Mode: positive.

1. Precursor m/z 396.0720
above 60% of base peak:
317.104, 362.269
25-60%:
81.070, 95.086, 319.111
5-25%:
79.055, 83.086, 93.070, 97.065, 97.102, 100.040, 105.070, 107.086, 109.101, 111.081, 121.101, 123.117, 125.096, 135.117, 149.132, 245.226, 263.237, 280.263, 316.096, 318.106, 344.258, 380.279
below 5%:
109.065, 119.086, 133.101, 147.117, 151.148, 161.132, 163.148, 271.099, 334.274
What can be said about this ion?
Small ions: 149.132 C11H17+, 135.117 C10H15+, 125.096 C8H13O+, 123.117 C9H15+, 121.101 C9H13+, 111.081 C7H11O+, 109.101 C8H13+, 107.086 C8H11+, 105.070 C8H9+, 100.040 C4H6NO2+, 97.102 C7H13+, 97.065 C6H9O+, 95.086 C7H11+, 93.070 C7H9+, 83.086 C6H11+, 81.070 C6H9+, 79.055 C6H7+. tR 11.9 min.

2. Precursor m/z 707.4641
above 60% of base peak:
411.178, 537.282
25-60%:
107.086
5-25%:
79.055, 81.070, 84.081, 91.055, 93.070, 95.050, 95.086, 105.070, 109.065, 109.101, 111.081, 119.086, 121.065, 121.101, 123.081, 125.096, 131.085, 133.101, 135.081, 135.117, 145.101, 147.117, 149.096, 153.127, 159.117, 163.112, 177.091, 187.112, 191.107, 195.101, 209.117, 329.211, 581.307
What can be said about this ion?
Small ions: 163.112 C11H15O+, 159.117 C12H15+, 153.127 C10H17O+, 149.096 C10H13O+, 147.117 C11H15+, 145.101 C11H13+, 135.117 C10H15+, 135.081 C9H11O+, 133.101 C10H13+, 131.085 C10H11+, 125.096 C8H13O+, 123.081 C8H11O+, 121.101 C9H13+, 121.065 C8H9O+, 119.086 C9H11+, 111.081 C7H11O+, 109.101 C8H13+, 109.065 C7H9O+, 107.086 C8H11+, 105.070 C8H9+, 95.086 C7H11+, 95.050 C6H7O+, 93.070 C7H9+, 91.055 C7H7+, 84.081 C5H10N+, 81.070 C6H9+, 79.055 C6H7+. tR 11.9 min.

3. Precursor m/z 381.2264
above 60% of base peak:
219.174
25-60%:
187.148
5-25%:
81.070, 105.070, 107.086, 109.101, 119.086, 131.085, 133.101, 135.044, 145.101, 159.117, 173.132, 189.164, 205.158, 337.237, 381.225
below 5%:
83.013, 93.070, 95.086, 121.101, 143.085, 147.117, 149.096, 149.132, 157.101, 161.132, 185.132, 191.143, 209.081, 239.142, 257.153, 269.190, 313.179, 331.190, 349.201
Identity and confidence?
Tentative composition C21H33O6+. tR 11.9 min.
Annotated peaks: 381.225: C21H33O6+ (precursor); 349.201: C20H29O5+ loss of CH4O; 337.237: C20H33O4+ loss of CO2; 331.190: C20H27O4+ loss of CH6O2; 219.174: C15H23O+; 205.158: C14H21O+; 189.164: C14H21+; 187.148: C14H19+; 173.132: C13H17+; 159.117: C12H15+; 147.117: C11H15+; 145.101: C11H13+; 135.044: C8H7O2+; 133.101: C10H13+; 131.085: C10H11+; 121.101: C9H13+; 119.086: C9H11+; 109.101: C8H13+; 107.086: C8H11+; 105.070: C8H9+; 95.086: C7H11+; 81.070: C6H9+

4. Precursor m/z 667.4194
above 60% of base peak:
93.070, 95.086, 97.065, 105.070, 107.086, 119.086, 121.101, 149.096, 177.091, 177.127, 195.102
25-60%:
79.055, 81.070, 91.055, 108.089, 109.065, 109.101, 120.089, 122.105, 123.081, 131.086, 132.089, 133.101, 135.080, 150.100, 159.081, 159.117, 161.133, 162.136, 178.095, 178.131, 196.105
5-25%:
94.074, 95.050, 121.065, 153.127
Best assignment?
Tentative formulas, best first: C40H59O8+, score 0.60. The first would be C40H58O8 as [M+H]+. Assuming C40H59O8+: peaks explained: 195.102 C11H15O3+, 177.127 C12H17O+, 177.091 C11H13O2+, 161.133 C12H17+, 159.117 C12H15+, 159.081 C11H11O+, 153.127 C10H17O+, 149.096 C10H13O+, 135.080 C9H11O+, 133.101 C10H13+, 131.086 C10H11+, 123.081 C8H11O+, 121.101 C9H13+, 121.065 C8H9O+, 119.086 C9H11+, 109.101 C8H13+, 109.065 C7H9O+, 107.086 C8H11+, 105.070 C8H9+, 97.065 C6H9O+, 95.086 C7H11+, 95.050 C6H7O+, 93.070 C7H9+, 91.055 C7H7+, 81.070 C6H9+, 79.055 C6H7+. tR 11.9 min.

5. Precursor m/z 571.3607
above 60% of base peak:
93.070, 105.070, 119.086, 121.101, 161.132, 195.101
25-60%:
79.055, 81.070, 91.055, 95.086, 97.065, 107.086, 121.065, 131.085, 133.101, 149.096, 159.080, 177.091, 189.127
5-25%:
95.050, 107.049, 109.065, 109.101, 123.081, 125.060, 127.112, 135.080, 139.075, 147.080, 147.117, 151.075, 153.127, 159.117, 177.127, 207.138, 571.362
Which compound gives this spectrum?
Tentative composition C34H51O7+. tR 11.9 min.
Annotated peaks: 571.362: C34H51O7+ (precursor); 207.138: C13H19O2+; 195.101: C11H15O3+; 189.127: C13H17O+; 177.127: C12H17O+; 177.091: C11H13O2+; 161.132: C12H17+; 159.117: C12H15+; 159.080: C11H11O+; 153.127: C10H17O+; 151.075: C9H11O2+; 149.096: C10H13O+; 147.117: C11H15+; 147.080: C10H11O+; 139.075: C8H11O2+; 135.080: C9H11O+; 133.101: C10H13+; 131.085: C10H11+; 127.112: C8H15O+; 125.060: C7H9O2+; 123.081: C8H11O+; 121.101: C9H13+; 121.065: C8H9O+; 119.086: C9H11+; 109.101: C8H13+; 109.065: C7H9O+; 107.086: C8H11+; 107.049: C7H7O+; 105.070: C8H9+; 97.065: C6H9O+; 95.086: C7H11+; 95.050: C6H7O+; 93.070: C7H9+; 91.055: C7H7+; 81.070: C6H9+; 79.055: C6H7+

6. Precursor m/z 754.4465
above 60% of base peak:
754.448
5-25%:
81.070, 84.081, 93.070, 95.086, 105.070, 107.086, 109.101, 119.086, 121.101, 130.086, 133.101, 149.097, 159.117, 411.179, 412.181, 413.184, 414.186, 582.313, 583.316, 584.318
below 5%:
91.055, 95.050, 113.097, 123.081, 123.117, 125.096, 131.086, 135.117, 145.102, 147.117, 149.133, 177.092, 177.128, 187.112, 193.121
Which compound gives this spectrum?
Small ions: 159.117 C12H15+, 149.133 C11H17+, 149.097 C10H13O+, 147.117 C11H15+, 145.102 C11H13+, 135.117 C10H15+, 133.101 C10H13+, 131.086 C10H11+, 130.086 C6H12NO2+, 125.096 C8H13O+, 123.117 C9H15+, 123.081 C8H11O+, 121.101 C9H13+, 119.086 C9H11+, 113.097 C7H13O+, 109.101 C8H13+, 107.086 C8H11+, 105.070 C8H9+, 95.086 C7H11+, 93.070 C7H9+, 91.055 C7H7+, 84.081 C5H10N+, 81.070 C6H9+. Possible markers: 84.081 (lysine or pipecolate immonium). tR 12.0 min.

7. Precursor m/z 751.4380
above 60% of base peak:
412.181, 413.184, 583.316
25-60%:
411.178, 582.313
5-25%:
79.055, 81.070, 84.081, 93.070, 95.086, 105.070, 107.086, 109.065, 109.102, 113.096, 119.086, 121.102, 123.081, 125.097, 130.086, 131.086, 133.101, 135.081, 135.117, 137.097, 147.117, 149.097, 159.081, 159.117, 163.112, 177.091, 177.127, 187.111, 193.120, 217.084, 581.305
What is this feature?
Small ions: 163.112 C11H15O+, 159.117 C12H15+, 149.097 C10H13O+, 147.117 C11H15+, 137.097 C9H13O+, 135.117 C10H15+, 135.081 C9H11O+, 133.101 C10H13+, 131.086 C10H11+, 130.086 C6H12NO2+, 125.097 C8H13O+, 123.081 C8H11O+, 121.102 C9H13+, 119.086 C9H11+, 113.096 C7H13O+, 109.102 C8H13+, 109.065 C7H9O+, 107.086 C8H11+, 105.070 C8H9+, 95.086 C7H11+, 93.070 C7H9+, 84.081 C5H10N+, 81.070 C6H9+, 79.055 C6H7+. tR 12.0 min.

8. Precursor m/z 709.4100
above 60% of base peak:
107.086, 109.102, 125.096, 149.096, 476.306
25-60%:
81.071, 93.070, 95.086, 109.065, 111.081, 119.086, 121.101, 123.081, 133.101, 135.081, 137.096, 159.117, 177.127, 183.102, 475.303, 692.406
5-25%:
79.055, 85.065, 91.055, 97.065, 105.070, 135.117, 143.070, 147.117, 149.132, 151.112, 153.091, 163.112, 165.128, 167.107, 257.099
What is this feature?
Tentative formulas, best first: C45H57O7+, score 0.57. The first would be C45H56O7 as [M+H]+. Assuming C45H57O7+: fragment formulas: 183.102 C10H15O3+, 177.127 C12H17O+, 167.107 C10H15O2+, 165.128 C11H17O+, 163.112 C11H15O+, 159.117 C12H15+, 153.091 C9H13O2+, 151.112 C10H15O+, 149.132 C11H17+, 149.096 C10H13O+, 147.117 C11H15+, 143.070 C7H11O3+, 137.096 C9H13O+, 135.117 C10H15+, 135.081 C9H11O+, 133.101 C10H13+, 125.096 C8H13O+, 123.081 C8H11O+, 121.101 C9H13+, 119.086 C9H11+, 111.081 C7H11O+, 109.102 C8H13+, 109.065 C7H9O+, 107.086 C8H11+, 105.070 C8H9+, 97.065 C6H9O+, 95.086 C7H11+, 93.070 C7H9+, 91.055 C7H7+, 85.065 C5H9O+, 81.071 C6H9+, 79.055 C6H7+. tR 12.1 min.

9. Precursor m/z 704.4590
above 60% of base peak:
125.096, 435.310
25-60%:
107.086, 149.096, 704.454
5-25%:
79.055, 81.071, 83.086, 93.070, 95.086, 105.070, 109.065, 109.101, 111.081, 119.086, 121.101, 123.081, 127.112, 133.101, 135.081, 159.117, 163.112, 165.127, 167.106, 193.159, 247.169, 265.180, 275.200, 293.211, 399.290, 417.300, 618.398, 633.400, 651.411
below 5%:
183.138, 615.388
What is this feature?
Small ions: 163.112 C11H15O+, 159.117 C12H15+, 149.096 C10H13O+, 135.081 C9H11O+, 133.101 C10H13+, 127.112 C8H15O+, 125.096 C8H13O+, 123.081 C8H11O+, 121.101 C9H13+, 119.086 C9H11+, 111.081 C7H11O+, 109.101 C8H13+, 109.065 C7H9O+, 107.086 C8H11+, 105.070 C8H9+, 95.086 C7H11+, 93.070 C7H9+, 83.086 C6H11+, 81.071 C6H9+, 79.055 C6H7+. Tentative formulas, best first: C36H66NO12+, score 0.24. tR 12.1 min.

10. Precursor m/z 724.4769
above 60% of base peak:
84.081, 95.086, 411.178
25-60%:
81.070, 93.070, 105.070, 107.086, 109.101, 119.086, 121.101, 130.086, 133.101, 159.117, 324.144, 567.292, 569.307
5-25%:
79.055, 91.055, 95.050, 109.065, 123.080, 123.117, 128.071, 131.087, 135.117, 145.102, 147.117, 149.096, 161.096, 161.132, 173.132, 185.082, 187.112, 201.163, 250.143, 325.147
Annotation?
Small ions: 173.132 C13H17+, 161.132 C12H17+, 159.117 C12H15+, 149.096 C10H13O+, 147.117 C11H15+, 145.102 C11H13+, 135.117 C10H15+, 133.101 C10H13+, 130.086 C6H12NO2+, 128.071 C6H10NO2+, 123.117 C9H15+, 123.080 C8H11O+, 121.101 C9H13+, 119.086 C9H11+, 109.101 C8H13+, 109.065 C7H9O+, 107.086 C8H11+, 105.070 C8H9+, 95.086 C7H11+, 95.050 C6H7O+, 93.070 C7H9+, 91.055 C7H7+, 84.081 C5H10N+, 81.070 C6H9+, 79.055 C6H7+. Possible markers: 91.055 (benzyl or tropylium), 84.081 (lysine or pipecolate immonium). Tentative formulas, best first: C36H71NO11P+, score 0.16. tR 12.2 min.

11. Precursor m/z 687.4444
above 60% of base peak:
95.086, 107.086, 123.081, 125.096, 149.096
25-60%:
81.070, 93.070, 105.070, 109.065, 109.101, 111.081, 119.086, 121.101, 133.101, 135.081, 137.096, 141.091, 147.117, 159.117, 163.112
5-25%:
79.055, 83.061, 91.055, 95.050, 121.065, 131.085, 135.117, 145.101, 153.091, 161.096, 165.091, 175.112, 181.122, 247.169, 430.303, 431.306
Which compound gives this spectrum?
Small ions: 165.091 C10H13O2+, 163.112 C11H15O+, 159.117 C12H15+, 149.096 C10H13O+, 147.117 C11H15+, 145.101 C11H13+, 141.091 C8H13O2+, 137.096 C9H13O+, 135.117 C10H15+, 135.081 C9H11O+, 133.101 C10H13+, 131.085 C10H11+, 125.096 C8H13O+, 123.081 C8H11O+, 121.101 C9H13+, 121.065 C8H9O+, 119.086 C9H11+, 111.081 C7H11O+, 109.101 C8H13+, 109.065 C7H9O+, 107.086 C8H11+, 105.070 C8H9+, 95.086 C7H11+, 95.050 C6H7O+, 93.070 C7H9+, 91.055 C7H7+, 83.061 C4H7N2+, 81.070 C6H9+. Possible markers: 91.055 (benzyl or tropylium). tR 12.2 min.

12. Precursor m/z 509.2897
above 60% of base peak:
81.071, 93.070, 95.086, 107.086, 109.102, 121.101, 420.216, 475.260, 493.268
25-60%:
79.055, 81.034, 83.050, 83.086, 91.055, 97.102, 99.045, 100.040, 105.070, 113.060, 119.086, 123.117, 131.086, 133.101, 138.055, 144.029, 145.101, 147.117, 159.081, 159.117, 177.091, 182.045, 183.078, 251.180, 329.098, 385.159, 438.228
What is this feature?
Small ions: 159.117 C12H15+, 147.117 C11H15+, 145.101 C11H13+, 144.029 C5H6NO4+, 138.055 C7H8NO2+, 133.101 C10H13+, 131.086 C10H11+, 123.117 C9H15+, 121.101 C9H13+, 119.086 C9H11+, 113.060 C6H9O2+, 109.102 C8H13+, 107.086 C8H11+, 105.070 C8H9+, 100.040 C4H6NO2+, 99.045 C5H7O2+, 97.102 C7H13+, 95.086 C7H11+, 93.070 C7H9+, 91.055 C7H7+, 83.050 C5H7O+, 81.071 C6H9+. Possible markers: 91.055 (benzyl or tropylium). tR 12.2 min.

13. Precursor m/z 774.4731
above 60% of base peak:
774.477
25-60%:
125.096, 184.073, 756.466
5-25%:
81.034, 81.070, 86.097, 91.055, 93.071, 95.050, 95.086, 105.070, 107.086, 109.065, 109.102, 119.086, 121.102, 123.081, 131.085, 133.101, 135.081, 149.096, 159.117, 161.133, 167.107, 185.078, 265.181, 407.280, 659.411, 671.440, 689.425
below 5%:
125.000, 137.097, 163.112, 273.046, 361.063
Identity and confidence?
Small ions: 167.107 C10H15O2+, 163.112 C11H15O+, 161.133 C12H17+, 159.117 C12H15+, 149.096 C10H13O+, 137.097 C9H13O+, 135.081 C9H11O+, 133.101 C10H13+, 131.085 C10H11+, 125.096 C8H13O+, 123.081 C8H11O+, 121.102 C9H13+, 109.102 C8H13+, 109.065 C7H9O+, 107.086 C8H11+, 105.070 C8H9+, 95.086 C7H11+, 86.097 C5H12N+, 81.070 C6H9+. tR 12.3 min.

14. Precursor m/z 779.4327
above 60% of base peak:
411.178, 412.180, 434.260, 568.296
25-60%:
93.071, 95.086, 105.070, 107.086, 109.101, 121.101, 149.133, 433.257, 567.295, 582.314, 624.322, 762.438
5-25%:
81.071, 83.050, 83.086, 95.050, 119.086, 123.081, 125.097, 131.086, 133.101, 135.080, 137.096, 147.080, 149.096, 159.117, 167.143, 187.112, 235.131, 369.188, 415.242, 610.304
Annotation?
Small ions: 167.143 C11H19O+, 159.117 C12H15+, 149.133 C11H17+, 149.096 C10H13O+, 137.096 C9H13O+, 135.080 C9H11O+, 133.101 C10H13+, 131.086 C10H11+, 125.097 C8H13O+, 123.081 C8H11O+, 121.101 C9H13+, 119.086 C9H11+, 109.101 C8H13+, 107.086 C8H11+, 105.070 C8H9+, 95.086 C7H11+, 95.050 C6H7O+, 93.071 C7H9+, 83.086 C6H11+, 83.050 C5H7O+, 81.071 C6H9+. tR 12.3 min.

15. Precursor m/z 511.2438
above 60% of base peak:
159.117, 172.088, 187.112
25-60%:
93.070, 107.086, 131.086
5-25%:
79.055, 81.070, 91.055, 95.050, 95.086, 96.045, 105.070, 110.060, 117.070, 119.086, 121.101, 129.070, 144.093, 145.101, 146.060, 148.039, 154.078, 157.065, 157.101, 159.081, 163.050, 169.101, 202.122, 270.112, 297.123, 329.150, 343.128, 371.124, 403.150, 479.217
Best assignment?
Neutral losses: CH4O to 479.217. Tentative formulas, best first: C28H35N2O7+, score 0.81. Assuming C28H35N2O7+: peaks explained: 479.217 C27H31N2O6+, 403.150 C20H23N2O7+, 371.124 C19H19N2O6+, 329.150 C18H21N2O4+, 297.123 C17H17N2O3+, 202.122 C13H16NO+, 187.112 C13H15O+, 169.101 C13H13+, 163.050 C8H7N2O2+, 159.117 C12H15+, 159.081 C11H11O+, 157.101 C12H13+, 157.065 C11H9O+, 148.039 C8H6NO2+, 146.060 C9H8NO+, 145.101 C11H13+, 131.086 C10H11+, 129.070 C10H9+, 121.101 C9H13+, 119.086 C9H11+, 117.070 C9H9+, 110.060 C6H8NO+, 107.086 C8H11+, 105.070 C8H9+, 96.045 C5H6NO+, 95.086 C7H11+, 95.050 C6H7O+, 93.070 C7H9+, 91.055 C7H7+, 81.070 C6H9+, 79.055 C6H7+. tR 12.4 min.

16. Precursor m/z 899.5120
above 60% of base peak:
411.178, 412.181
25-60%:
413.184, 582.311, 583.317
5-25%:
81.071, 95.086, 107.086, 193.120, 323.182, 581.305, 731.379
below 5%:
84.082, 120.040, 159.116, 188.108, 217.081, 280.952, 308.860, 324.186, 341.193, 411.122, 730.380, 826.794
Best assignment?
Small ions: 107.086 C8H11+, 95.086 C7H11+. tR 12.4 min.

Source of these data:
Organism listed for the study: Streptomyces
Instrument: Q Exactive
This injection: extract: methanol; medium: MYM; genotype: wild type
Study: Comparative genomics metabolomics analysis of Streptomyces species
